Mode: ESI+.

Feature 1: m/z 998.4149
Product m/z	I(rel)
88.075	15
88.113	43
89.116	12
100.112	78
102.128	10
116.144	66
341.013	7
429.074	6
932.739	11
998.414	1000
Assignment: By mass alone: 116.144 C7H18N+, 102.128 C6H16N+, 100.112 C6H14N+, 88.113 C5H14N+, 88.075 C4H10NO+. No formula scored well. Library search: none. It comes off at 626 s.

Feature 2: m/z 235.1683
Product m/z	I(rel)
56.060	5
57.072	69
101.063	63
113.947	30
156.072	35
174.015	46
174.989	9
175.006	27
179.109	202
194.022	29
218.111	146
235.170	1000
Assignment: Best ion formula, uncertain: C15H23O2+. The call may need more than this one scan. It comes off at 523 s.

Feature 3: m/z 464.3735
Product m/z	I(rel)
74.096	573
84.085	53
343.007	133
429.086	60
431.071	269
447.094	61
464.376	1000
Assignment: Best ion formula, uncertain: C28H50NO4+. It comes off at 540 s.
Annotated peaks: 74.096: C4H12N+ | 464.376: C28H50NO4+ precursor

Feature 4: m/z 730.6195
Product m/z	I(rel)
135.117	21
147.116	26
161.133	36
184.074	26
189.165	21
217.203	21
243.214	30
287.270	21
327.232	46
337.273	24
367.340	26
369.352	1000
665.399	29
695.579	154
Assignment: Probably CE 22:6;O, C49H76O3, as [M+NH4]+. It comes off at 545 s.
Annotated peaks: 327.232: C22H31O2+ | 369.352: C27H45+ | 695.579: C49H75O2+ (H2O + NH3 lost)

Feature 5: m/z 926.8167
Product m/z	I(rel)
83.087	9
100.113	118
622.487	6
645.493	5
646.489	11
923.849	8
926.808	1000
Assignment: By mass alone: 100.113 C6H14N+, 83.087 C6H11+. No formula scored well. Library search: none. It comes off at 595 s.

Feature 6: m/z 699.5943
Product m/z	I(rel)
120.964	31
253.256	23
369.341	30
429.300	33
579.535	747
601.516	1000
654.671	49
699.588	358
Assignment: Reads as inorganic or metal-containing ion. It comes off at 541 s.

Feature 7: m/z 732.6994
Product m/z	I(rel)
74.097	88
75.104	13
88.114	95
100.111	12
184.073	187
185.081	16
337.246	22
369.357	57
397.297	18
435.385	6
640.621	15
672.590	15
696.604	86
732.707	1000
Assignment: By mass alone: 100.111 C6H14N+, 74.097 C4H12N+. No formula scored well. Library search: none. It comes off at 551 s.

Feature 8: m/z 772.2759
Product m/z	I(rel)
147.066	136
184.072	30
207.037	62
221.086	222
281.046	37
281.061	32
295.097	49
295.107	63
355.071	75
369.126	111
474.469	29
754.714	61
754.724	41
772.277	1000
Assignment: Reads as siloxane background ion. It comes off at 542 s.

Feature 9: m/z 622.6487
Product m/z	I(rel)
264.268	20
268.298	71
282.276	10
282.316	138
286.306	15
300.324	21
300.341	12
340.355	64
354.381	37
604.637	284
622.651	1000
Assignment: Ion C41H84NO2+, likely [M+H]+ of C41H83NO2; structure open. A better scan would help confirm this. It comes off at 540 s.
Annotated peaks: 264.268: C18H34N+ | 282.316: C19H40N+ | 604.637: C41H82NO+ (H2O lost) | 622.651: C41H84NO2+ precursor
Structure candidates for C41H83NO2 [M+H]+, most likely first: 16% CCCCCCCCCCCCCCCCCCCCCCC(=O)NC(C)C(O)CCCCCCCCCCCCCCC (in silico) | 84% none of these

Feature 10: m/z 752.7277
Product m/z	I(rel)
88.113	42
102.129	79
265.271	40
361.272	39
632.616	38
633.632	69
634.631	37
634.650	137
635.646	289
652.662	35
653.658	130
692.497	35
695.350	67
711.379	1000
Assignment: Best ion formula, uncertain: C51H94NO2+. It comes off at 534 s.

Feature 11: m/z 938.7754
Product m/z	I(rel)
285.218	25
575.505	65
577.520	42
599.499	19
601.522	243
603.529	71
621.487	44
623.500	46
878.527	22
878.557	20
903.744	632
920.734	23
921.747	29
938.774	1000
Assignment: Best ion formula, uncertain: C59H102NO7+. What was isolated is the M+2 isotope of that ion. It comes off at 550 s.

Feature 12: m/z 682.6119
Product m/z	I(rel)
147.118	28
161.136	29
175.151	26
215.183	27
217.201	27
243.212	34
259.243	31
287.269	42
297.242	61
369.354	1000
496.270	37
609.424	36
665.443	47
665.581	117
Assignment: A weak lead: CE 18:2;O, C45H76O3, [M+NH4]+. A better scan would help confirm this. It comes off at 576 s.
Annotated peaks: 297.242: C18H33O3+ | 369.354: C27H45+

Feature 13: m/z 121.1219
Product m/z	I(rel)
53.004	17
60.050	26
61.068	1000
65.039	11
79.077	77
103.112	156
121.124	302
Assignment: Best ion formula, uncertain: C6H17O2+. Much of the strong signal is not assigned to this ion. It comes off at 525 s.

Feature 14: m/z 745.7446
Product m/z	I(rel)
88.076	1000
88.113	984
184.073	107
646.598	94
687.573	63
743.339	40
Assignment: By mass alone: 88.113 C5H14N+, 88.076 C4H10NO+. No formula scored well. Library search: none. It comes off at 552 s.

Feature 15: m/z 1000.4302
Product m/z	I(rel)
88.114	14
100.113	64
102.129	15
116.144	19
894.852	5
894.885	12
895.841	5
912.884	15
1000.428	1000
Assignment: By mass alone: 116.144 C7H18N+, 100.113 C6H14N+. No formula scored well. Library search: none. It comes off at 626 s.

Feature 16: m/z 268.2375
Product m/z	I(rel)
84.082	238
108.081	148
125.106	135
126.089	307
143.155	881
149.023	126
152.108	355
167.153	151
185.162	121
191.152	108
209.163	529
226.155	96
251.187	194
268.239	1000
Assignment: By mass alone: 143.155 C8H19N2+, 108.081 C7H10N+, 84.082 C5H10N+. No formula scored well. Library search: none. It comes off at 670 s.

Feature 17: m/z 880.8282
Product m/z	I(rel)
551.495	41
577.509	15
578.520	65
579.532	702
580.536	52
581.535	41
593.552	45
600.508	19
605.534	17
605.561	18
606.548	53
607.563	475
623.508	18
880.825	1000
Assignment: Best ion formula, uncertain: C55H108NO6+. What was isolated is the M+2 isotope of that ion. It comes off at 660 s.

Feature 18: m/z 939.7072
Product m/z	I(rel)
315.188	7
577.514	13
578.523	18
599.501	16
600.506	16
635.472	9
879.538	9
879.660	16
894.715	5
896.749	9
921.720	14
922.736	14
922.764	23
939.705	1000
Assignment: Best ion formula, uncertain: C59H96NaO7+. Another ion of the same compound would help confirm this. It comes off at 570 s.

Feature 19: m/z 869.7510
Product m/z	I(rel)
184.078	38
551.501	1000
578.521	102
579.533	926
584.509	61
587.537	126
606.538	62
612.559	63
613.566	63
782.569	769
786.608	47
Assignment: Best ion formula, uncertain: C54H102NaO6+. It comes off at 643 s.
Annotated peaks: 551.501: C33H68NaO4+ | 587.537: C37H72NaO3+

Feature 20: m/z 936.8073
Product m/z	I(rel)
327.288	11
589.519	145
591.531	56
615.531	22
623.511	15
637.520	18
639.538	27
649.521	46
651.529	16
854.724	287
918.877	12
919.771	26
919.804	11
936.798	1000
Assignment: The ion is C60H106NO6+. Class: Glycerolipids. A better scan would help confirm this. It comes off at 618 s.
Annotated peaks: 589.519: C38H69O4+ | 637.520: C42H69O4+ | 639.538: C42H71O4+ | 649.521: C43H69O4+ | 854.724: C54H96NO6+ (C6H10 lost) | 919.771: C60H103O6+ (NH3 lost) | 936.798: C60H106NO6+ precursor

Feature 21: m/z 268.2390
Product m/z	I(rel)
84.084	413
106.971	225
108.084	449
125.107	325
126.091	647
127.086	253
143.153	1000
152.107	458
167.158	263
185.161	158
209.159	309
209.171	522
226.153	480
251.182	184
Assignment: By mass alone: 125.107 C7H13N2+. No formula scored well. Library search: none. It comes off at 532 s.

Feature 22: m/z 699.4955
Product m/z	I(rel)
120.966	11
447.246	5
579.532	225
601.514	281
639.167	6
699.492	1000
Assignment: The ion is C37H73NaO8P+. A better scan would help confirm this. It comes off at 682 s.

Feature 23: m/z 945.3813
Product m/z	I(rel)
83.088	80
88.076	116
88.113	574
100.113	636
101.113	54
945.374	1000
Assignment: By mass alone: 100.113 C6H14N+, 88.113 C5H14N+, 88.076 C4H10NO+. No formula scored well. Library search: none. It comes off at 625 s.

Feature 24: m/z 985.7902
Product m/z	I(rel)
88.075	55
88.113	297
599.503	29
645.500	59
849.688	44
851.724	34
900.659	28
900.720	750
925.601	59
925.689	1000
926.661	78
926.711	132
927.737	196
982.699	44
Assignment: Best ion formula, uncertain: C63H105N2O6+. Another ion of the same compound would help confirm this. It comes off at 595 s.
Annotated peaks: 88.075: C4H10NO+ | 88.113: C5H14N+ | 645.500: C42H65N2O3+ | 900.720: C62H94NO3+ (CH11NO3 lost) | 927.737: C60H97NO6+•

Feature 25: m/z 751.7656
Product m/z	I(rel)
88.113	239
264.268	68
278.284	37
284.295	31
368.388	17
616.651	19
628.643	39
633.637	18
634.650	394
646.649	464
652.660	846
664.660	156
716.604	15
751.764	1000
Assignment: By mass alone: 88.113 C5H14N+. Tentative formulas, best first: C48H99N2O3+, score 0.40. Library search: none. It comes off at 541 s.

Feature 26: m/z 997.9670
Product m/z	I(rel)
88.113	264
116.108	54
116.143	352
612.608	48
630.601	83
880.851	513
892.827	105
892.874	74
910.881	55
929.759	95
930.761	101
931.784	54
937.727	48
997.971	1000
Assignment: By mass alone: 116.143 C7H18N+, 116.108 C6H14NO+, 88.113 C5H14N+. No formula scored well. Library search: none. It comes off at 616 s.

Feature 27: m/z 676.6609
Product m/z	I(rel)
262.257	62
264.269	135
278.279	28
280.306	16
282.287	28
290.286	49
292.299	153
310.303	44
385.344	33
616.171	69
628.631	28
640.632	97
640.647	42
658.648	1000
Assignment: A weak lead: Cer 44:2;O2, C44H85NO3, [M+H]+. A better scan would help confirm this. It comes off at 533 s.
Annotated peaks: 264.269: C18H34N+ | 290.286: C20H36N+ | 292.299: C20H38N+ | 658.648: C44H84NO2+ (H2O lost)

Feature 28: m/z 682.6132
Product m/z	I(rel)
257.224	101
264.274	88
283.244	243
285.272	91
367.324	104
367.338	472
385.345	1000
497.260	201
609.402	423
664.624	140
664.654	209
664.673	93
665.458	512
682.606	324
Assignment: Best ion formula, uncertain: C45H80NO3+. It comes off at 533 s.

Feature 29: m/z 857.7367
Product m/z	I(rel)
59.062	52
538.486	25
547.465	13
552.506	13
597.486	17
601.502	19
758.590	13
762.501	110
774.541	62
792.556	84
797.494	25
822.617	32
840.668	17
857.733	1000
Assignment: Best ion formula, uncertain: C53H97N2O6+. Another ion of the same compound would help confirm this. It comes off at 581 s.

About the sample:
Organism or sample type: Homo sapiens
Material: plasma
Method: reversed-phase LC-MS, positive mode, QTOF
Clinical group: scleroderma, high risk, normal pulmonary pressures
Treatment: rest
Project: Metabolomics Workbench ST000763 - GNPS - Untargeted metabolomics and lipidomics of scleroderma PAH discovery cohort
